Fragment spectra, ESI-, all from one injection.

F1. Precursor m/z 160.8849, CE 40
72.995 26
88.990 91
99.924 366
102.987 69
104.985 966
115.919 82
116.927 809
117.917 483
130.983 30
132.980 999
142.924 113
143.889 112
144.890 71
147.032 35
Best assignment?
Reads as inorganic or metal-containing ion. Estimated probability 0.80. The spectrum may be mixed. Retention 42 s.

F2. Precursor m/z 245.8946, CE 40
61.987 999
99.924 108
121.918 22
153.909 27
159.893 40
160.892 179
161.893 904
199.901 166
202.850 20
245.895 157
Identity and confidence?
Reads as inorganic or metal-containing ion. Estimated probability 0.80. Retention 94 s.

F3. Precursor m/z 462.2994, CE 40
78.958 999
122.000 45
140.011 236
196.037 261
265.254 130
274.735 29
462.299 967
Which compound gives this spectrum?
Ion formula C23H45NO6P-; adduct and structure open. Retention 91 s.

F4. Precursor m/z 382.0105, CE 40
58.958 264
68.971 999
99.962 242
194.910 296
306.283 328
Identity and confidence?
Reads as inorganic or metal-containing ion. Estimated probability 0.65. Retention 34 s.

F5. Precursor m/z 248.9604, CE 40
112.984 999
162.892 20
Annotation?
Reads as inorganic or metal-containing ion. Estimated probability 0.65. Retention 34 s.

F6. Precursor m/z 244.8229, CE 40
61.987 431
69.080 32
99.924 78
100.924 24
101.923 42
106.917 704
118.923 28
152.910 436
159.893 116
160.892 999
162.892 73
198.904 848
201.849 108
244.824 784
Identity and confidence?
Reads as inorganic or metal-containing ion. Estimated probability 0.80. The spectrum may be mixed. Retention 120 s.

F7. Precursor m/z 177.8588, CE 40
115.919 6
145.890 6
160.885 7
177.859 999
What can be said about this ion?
Reads as inorganic or metal-containing ion. Estimated probability 0.80. Retention 32 s.

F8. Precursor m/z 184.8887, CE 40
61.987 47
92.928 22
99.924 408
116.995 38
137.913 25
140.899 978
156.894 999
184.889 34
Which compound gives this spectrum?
Reads as inorganic or metal-containing ion. Estimated probability 0.80. Retention 135 s.

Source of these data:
Organism or sample type: Mus musculus
Instrument: Thermo Q Exactive Plus Orbitrap
Genotype: Fgf21 floxed control (wild type)
Treatment: transverse aortic constriction
Time: 8 weeks post-surgery
Method: negative ion mode, reversed phase C18
Material: heart
Sample: sample source: Heart
Data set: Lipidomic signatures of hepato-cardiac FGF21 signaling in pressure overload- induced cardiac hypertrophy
